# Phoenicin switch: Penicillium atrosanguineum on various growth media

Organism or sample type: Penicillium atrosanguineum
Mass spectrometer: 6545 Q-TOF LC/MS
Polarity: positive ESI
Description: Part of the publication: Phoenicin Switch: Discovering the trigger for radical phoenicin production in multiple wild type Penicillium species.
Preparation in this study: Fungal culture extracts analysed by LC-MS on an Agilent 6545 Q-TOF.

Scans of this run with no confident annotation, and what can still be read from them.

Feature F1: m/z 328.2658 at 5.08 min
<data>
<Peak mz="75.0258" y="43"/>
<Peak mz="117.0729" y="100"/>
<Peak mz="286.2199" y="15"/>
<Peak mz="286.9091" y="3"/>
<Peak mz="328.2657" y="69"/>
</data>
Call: Neutral losses: C3H6 to 286.2199. Ranked ion formulas (unconfirmed): C19H38NOS+ (score 0.21, explains 55%).

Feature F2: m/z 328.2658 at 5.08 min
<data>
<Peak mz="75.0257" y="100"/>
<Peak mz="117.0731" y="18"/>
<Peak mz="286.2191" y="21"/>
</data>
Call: Neutral losses: C3H6 to 286.2191. Ranked ion formulas (unconfirmed): C19H38NOS+ (score 0.35, explains 79%).

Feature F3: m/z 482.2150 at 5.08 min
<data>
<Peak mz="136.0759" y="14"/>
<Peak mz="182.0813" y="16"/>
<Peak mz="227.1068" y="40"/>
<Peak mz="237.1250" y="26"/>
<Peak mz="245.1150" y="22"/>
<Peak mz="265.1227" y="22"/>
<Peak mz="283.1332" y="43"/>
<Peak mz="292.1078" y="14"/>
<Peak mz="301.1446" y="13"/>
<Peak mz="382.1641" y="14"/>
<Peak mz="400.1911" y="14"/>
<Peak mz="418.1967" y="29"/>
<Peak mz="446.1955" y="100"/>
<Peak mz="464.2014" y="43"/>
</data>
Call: Ion formula probably C27H32NO7+.
Peaks:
- 446.1955 C27H28NO5+
- 418.1967 C23H30O7+•
- 382.1641 C22H24NO5+
- 301.1446 C21H19NO+•
- 292.1078 C19H16O3+•
- 227.1068 C15H15O2+
- 182.0813 C9H12NO3+
- 136.0759 C8H10NO+

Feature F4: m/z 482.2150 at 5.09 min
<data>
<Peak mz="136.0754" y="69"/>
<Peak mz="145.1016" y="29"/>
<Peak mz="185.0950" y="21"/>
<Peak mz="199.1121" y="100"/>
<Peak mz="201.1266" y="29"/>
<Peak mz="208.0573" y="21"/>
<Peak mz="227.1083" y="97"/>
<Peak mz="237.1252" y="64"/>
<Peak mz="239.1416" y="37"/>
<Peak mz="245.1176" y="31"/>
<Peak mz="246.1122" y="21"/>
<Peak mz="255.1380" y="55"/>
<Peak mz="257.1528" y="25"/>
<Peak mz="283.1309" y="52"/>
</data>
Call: Ion C27H32NO7+, likely [M+H]+ of C27H31NO7; structure open.

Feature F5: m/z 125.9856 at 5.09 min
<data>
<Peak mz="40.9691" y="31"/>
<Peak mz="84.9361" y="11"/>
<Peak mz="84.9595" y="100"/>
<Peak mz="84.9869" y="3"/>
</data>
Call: Reads as inorganic or metal-containing ion.

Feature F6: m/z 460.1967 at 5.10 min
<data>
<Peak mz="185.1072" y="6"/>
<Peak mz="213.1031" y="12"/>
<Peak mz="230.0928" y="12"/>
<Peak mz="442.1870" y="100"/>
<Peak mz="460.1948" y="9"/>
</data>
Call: Ion C25H26N5O4+, likely [M+H]+ of C25H25N5O4; structure open. Class: Diazanaphthalenes.
Peaks:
- 460.1948 C25H26N5O4+ precursor
- 442.1870 C25H24N5O3+
- 230.0928 C14H14O3+•
- 185.1072 C12H13N2+
Candidates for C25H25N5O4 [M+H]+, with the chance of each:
- 23% CC1NC(=O)C(CC2(O)c3ccccc3N3C(=O)C(C)(C)NC32)n2c1nc1ccccc1c2=O
- 9% CCC1NC2N(C1=O)c1ccccc1C2(O)CC1C(=O)NC(C)c2nc3ccccc3c(=O)n21 (in silico)
- 68% something else

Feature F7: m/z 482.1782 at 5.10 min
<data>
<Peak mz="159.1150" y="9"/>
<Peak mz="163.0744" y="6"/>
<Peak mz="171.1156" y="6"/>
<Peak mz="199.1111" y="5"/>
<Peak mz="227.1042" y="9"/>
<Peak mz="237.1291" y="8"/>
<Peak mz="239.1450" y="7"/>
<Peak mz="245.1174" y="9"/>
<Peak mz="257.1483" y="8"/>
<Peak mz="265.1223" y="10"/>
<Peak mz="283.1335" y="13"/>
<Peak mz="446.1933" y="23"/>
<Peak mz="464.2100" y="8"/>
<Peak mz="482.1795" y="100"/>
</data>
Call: Ion C25H25N5NaO4+, likely [M+Na]+ of C25H25N5O4; structure open. This ion alone may not settle the call.
Peaks:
- 482.1795 C25H25N5NaO4+ precursor
- 283.1335 C21H17N+•
- 265.1223 C18H17O2+
- 245.1174 C16H16NNa+•
- 227.1042 C13H16NaO2+
- 199.1111 C14H15O+
- 171.1156 C13H15+
- 163.0744 C10H11O2+

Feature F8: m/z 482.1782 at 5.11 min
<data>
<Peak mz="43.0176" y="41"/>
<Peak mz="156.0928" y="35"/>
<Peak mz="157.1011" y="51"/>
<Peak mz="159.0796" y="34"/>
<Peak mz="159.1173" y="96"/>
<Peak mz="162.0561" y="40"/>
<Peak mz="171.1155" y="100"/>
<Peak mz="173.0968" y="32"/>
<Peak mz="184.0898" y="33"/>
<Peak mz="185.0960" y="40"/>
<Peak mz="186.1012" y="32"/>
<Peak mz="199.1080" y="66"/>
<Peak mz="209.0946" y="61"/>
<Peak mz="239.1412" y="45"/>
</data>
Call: Ion C25H25N5NaO4+, likely [M+Na]+ of C25H25N5O4; structure open. This ion alone may not settle the call.
Peaks:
- 209.0946 C15H13O+
- 199.1080 C12H16NaO+
- 186.1012 C11H12N3+
- 185.0960 C13H13O+
- 171.1155 C13H15+
- 159.0796 C11H11O+
- 157.1011 C12H13+
- 156.0928 C12H12+•
- 43.0176 C2H3O+

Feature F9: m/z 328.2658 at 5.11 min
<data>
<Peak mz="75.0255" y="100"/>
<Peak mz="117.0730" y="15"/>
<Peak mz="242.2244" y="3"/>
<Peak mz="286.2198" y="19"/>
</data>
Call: Neutral losses: C3H6 to 286.2198. Ranked ion formulas (unconfirmed): C19H38NOS+ (score 0.35, explains 77%).

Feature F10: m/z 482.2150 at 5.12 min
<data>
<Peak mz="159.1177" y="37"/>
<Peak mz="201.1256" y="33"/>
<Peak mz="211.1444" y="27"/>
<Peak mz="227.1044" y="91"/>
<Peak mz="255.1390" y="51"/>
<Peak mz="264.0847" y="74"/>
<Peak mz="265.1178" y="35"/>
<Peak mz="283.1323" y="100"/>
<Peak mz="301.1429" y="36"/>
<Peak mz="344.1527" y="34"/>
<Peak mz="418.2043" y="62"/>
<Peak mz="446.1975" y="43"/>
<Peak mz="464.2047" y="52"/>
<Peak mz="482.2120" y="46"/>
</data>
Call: Ion formula probably C27H32NO7+. This scan alone may not settle the call.

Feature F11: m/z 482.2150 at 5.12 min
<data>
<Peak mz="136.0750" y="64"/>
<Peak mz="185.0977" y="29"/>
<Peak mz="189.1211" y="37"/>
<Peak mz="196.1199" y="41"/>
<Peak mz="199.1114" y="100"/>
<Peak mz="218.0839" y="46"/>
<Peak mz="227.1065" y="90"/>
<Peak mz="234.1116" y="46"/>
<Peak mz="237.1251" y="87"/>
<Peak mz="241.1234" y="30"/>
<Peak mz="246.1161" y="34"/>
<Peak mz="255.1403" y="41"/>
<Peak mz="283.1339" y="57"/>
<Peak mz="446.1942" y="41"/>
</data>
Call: Ion formula probably C27H32NO7+. This scan alone may not settle the call.

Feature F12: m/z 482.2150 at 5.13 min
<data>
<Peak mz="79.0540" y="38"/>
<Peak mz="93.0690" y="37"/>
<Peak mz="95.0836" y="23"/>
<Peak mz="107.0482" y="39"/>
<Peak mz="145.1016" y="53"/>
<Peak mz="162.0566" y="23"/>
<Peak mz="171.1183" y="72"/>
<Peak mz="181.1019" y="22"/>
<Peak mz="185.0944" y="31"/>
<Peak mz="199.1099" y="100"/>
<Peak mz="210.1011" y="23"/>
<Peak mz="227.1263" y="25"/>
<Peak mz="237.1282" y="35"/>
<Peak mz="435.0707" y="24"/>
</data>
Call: Ion formula C27H32NO7+; adduct and structure open. This scan alone may not settle the call.

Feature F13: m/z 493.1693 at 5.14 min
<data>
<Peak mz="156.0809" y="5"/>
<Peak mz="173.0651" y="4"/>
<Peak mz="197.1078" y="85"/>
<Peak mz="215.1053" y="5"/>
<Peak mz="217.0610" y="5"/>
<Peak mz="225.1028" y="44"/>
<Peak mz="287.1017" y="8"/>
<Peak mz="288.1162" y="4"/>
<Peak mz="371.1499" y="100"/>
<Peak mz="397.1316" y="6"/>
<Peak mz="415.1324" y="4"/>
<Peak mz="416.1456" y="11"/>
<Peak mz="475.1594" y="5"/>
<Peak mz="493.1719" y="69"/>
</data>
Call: Ion C25H25N4O7+, likely [M+H]+ of C25H24N4O7; structure open.

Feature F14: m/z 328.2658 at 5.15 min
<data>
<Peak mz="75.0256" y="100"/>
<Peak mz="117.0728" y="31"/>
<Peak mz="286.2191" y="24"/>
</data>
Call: Neutral losses: C3H6 to 286.2191. Ranked ion formulas (unconfirmed): C19H38NOS+ (score 0.36, explains 74%).

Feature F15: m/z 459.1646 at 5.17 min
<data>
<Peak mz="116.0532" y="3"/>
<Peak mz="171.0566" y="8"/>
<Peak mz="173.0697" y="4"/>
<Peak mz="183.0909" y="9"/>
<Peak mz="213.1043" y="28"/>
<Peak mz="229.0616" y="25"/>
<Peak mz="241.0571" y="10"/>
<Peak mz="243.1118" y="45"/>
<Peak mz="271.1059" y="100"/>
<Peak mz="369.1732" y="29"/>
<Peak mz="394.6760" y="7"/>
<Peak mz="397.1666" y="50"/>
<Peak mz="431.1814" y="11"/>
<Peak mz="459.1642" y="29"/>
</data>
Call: Ion formula C25H23N4O5+; adduct and structure open. This ion alone may not settle the call.

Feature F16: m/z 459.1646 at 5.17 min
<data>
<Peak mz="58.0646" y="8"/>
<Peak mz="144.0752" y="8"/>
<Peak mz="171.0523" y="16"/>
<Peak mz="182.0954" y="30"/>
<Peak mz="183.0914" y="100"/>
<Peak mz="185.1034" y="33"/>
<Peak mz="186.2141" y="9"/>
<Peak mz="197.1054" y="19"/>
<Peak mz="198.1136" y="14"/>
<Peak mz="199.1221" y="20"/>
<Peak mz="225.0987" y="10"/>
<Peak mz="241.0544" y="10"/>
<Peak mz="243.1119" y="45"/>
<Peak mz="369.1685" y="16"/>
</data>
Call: Ion C25H23N4O5+, likely [M+H]+ of C25H22N4O5; structure open.
Peaks:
- 369.1685 C23H21N4O+
- 243.1119 C14H15N2O2+
- 225.0987 C11H15NO4+•
- 199.1221 C13H15N2+
- 198.1136 C13H14N2+•
- 185.1034 C7H13N4O2+
- 183.0914 C12H11N2+
- 182.0954 C13H12N+
- 171.0523 C7H9NO4+•
- 58.0646 C3H8N+
Candidates, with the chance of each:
- 18% CC(=O)c1nc2ccccc2c(=O)n1C1CC2(OC1=O)c1ccccc1N1C(=O)C(C)(C)NC12 as [M+H]+
- 5% CC(=O)N1C2N(C(=O)C1(C)C)c1ccccc1C21CC(n2cnc3ccccc3c2=O)C(=O)O1 as [M+H]+ (in silico)
- 4% CC(=O)c1nc2ccccc2c(=O)n1C(CC1(O)c2ccccc2N2C(=O)C(C)(C)NC21)C(=O)O as [M+H-H2O]+
- 73% something else

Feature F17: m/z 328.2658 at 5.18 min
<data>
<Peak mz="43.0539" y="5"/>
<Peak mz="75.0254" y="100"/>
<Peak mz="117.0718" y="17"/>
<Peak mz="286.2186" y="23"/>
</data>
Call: Neutral losses: C3H6 to 286.2186. By mass alone: 43.0539 C3H7+.

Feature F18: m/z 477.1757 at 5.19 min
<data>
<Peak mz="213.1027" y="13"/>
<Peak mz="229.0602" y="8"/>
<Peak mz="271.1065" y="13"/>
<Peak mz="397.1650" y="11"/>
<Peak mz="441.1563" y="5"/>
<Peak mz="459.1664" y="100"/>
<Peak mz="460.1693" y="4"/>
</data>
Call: Ion C25H25N4O6+, likely [M+H]+ of C25H24N4O6; structure open.

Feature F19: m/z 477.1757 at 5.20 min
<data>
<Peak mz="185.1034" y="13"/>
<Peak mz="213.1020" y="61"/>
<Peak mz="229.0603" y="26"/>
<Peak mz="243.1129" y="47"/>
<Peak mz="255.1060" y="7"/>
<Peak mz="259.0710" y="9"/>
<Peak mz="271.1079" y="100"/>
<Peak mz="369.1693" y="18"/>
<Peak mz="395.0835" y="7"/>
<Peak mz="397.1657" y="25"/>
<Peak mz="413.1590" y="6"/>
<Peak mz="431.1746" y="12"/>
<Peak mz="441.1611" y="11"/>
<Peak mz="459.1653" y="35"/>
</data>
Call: Ion C25H25N4O6+, likely [M+H]+ of C25H24N4O6; structure open. Class: Carboxylic acids and derivatives.
Peaks:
- 459.1653 C25H23N4O5+
- 413.1590 C24H21N4O3+
- 397.1657 C24H21N4O2+
- 259.0710 C13H11N2O4+
- 229.0603 C12H9N2O3+
- 213.1020 C13H13N2O+
- 185.1034 C7H13N4O2+
Candidates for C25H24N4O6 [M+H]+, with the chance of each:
- 23% CC(=O)c1nc2ccccc2c(=O)n1C(CC1(O)c2ccccc2N2C(=O)C(C)(C)NC21)C(=O)O
- 77% something else

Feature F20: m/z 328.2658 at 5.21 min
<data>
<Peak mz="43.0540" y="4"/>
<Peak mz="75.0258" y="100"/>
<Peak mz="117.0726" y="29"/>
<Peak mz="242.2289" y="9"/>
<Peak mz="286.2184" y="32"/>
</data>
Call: Neutral losses: C3H6 to 286.2184. Ranked ion formulas (unconfirmed): C19H38NOS+ (score 0.52, explains 72%). If right, neutral C19H37NOS, [M+H]+. If C19H38NOS+: main product ions: 286.2184 C16H32NOS+, 117.0726 C6H13S+, 75.0258 C3H7S+.

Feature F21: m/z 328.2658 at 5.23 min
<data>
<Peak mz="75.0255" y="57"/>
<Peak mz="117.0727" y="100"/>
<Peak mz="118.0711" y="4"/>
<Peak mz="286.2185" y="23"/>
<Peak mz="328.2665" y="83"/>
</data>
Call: Neutral losses: C3H6 to 286.2185. Ranked ion formulas (unconfirmed): C19H38NOS+ (score 0.51, explains 74%). If right, neutral C19H37NOS, [M+H]+. If C19H38NOS+: fragments: 286.2185 C16H32NOS+, 117.0727 C6H13S+, 75.0255 C3H7S+.

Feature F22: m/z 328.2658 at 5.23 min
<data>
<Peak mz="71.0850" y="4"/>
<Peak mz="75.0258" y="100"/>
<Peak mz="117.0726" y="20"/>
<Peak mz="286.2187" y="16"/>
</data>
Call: Neutral losses: C3H6 to 286.2187. Ranked ion formulas (unconfirmed): C19H38NOS+ (score 0.46, explains 77%).

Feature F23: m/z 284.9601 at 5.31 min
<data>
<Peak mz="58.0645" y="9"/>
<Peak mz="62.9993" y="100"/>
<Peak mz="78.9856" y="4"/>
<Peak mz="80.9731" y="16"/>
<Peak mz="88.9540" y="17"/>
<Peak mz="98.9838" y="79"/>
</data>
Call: Likely Tris(2-chloroethyl) phosphate, O=P(OCCCl)(OCCCl)OCCCl (C6H12Cl3O4P, [M+H]+). Class: Organic phosphoric acids and derivatives.
Candidates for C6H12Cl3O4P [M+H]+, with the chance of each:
- 83% Tris(2-chloroethyl) phosphate, O=P(OCCCl)(OCCCl)OCCCl
- 17% something else

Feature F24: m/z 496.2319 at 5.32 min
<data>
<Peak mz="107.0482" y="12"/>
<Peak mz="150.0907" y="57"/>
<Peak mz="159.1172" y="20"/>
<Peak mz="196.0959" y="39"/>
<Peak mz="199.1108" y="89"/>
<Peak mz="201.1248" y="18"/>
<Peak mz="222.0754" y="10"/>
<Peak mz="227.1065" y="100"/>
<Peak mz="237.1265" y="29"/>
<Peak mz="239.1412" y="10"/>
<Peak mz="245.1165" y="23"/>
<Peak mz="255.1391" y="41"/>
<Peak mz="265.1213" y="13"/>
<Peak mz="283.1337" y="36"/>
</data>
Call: Ion formula probably C28H34NO7+.
Peaks:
- 283.1337 C21H17N+•
- 265.1213 C18H17O2+
- 245.1165 C15H17O3+
- 239.1412 C17H19O+
- 237.1265 C17H17O+
- 227.1065 C15H15O2+
- 222.0754 C11H12NO4+
- 199.1108 C14H15O+
- 196.0959 C10H14NO3+
- 159.1172 C12H15+
- 150.0907 C9H12NO+
- 107.0482 C7H7O+

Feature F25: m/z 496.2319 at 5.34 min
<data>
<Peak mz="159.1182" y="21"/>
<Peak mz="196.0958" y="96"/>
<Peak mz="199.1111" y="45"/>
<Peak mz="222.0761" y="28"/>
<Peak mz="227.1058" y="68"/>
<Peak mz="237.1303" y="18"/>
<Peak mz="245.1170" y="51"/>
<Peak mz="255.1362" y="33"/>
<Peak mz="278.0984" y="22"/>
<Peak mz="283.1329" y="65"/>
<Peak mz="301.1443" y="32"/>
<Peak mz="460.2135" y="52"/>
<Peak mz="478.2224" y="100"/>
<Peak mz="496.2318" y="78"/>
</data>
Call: Ion formula C28H34NO7+; adduct and structure open.
Peaks:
- 496.2318 C28H34NO7+ precursor
- 301.1443 C21H19NO+•
- 255.1362 C17H19O2+
- 245.1170 C15H17O3+
- 227.1058 C15H15O2+
- 222.0761 C11H12NO4+
- 199.1111 C14H15O+
- 196.0958 C10H14NO3+

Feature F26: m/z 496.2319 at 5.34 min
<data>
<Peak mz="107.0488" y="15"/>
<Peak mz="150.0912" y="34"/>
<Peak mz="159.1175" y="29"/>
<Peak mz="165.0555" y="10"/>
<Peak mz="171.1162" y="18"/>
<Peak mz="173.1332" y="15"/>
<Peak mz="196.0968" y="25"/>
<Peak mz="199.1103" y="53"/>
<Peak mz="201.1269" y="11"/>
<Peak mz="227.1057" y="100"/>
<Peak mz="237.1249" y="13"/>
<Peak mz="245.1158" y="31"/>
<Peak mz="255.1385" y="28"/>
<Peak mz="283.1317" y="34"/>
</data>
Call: Ion formula probably C28H34NO7+.
Peaks:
- 283.1317 C18H19O3+
- 245.1158 C15H17O3+
- 227.1057 C15H15O2+
- 201.1269 C14H17O+
- 199.1103 C14H15O+
- 196.0968 C10H14NO3+
- 171.1162 C13H15+
- 150.0912 C9H12NO+
- 107.0488 C7H7O+

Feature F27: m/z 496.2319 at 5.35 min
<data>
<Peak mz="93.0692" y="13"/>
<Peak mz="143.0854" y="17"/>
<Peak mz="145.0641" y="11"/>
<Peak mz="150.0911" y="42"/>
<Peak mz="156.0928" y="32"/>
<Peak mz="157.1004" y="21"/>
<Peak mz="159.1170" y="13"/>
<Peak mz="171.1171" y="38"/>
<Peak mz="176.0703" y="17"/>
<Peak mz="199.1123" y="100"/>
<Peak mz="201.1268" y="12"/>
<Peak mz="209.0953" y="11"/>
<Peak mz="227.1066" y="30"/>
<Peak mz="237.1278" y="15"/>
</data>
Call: Ion C28H34NO7+, likely [M+H]+ of C28H33NO7; structure open.
Peaks:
- 227.1066 C15H15O2+
- 209.0953 C15H13O+
- 201.1268 C14H17O+
- 176.0703 C10H10NO2+
- 171.1171 C13H15+
- 159.1170 C12H15+
- 157.1004 C12H13+
- 156.0928 C12H12+•
- 150.0911 C9H12NO+
- 145.0641 C10H9O+
- 143.0854 C11H11+
- 93.0692 C7H9+

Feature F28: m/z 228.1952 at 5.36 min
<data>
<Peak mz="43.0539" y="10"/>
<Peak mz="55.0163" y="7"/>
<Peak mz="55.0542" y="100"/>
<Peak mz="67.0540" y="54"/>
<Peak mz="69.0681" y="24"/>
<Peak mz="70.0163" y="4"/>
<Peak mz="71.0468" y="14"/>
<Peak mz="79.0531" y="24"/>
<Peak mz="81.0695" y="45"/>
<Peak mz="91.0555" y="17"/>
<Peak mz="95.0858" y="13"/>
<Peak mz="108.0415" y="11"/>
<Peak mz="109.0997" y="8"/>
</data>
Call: Ion formula C13H26NO2+; adduct and structure open. This scan alone may not settle the call.
Peaks:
- 95.0858 C7H11+
- 81.0695 C6H9+
- 79.0531 C6H7+
- 67.0540 C5H7+
- 55.0542 C4H7+
- 43.0539 C3H7+

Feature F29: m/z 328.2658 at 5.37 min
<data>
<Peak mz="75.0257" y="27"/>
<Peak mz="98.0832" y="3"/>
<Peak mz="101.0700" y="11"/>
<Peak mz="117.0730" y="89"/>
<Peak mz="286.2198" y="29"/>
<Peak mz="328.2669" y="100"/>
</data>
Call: Neutral losses: C3H6 to 286.2198. Ranked ion formulas (unconfirmed): C19H38NOS+ (score 0.36, explains 67%).
